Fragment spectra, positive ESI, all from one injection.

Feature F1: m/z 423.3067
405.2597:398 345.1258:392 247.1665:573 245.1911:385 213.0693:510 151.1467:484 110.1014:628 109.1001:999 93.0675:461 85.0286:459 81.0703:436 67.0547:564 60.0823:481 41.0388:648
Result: Low-mass fragments fit 85.0286 C4H5O2+, 81.0703 C6H9+, 67.0547 C5H7+, 41.0388 C3H5+. Formula: undetermined. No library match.

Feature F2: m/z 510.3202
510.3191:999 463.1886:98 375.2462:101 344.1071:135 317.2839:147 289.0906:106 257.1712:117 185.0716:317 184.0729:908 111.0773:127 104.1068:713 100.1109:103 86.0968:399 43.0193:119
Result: Assigned ions: 317.2839 C22H37O+, 184.0729 C5H15NO4P+, 104.1068 C5H14NO+, 100.1109 C6H14N+, 86.0968 C5H12N+. A weak lead: LPC 16:1;O, C24H48NO8P, [M+H]+. Confidence 0.80.

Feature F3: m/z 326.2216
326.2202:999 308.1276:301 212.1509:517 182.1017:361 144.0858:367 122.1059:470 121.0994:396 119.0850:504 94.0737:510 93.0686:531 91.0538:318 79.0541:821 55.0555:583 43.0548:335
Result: Low-mass fragments fit 119.0850 C9H11+, 91.0538 C7H7+, 79.0541 C6H7+, 43.0548 C3H7+. Formula: undetermined. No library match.

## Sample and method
Sample origin: Homo sapiens
Instrument: 6545 Q-TOF LC/MS
Study: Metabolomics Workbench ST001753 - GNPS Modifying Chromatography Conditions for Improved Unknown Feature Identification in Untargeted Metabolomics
Tags: GNPS
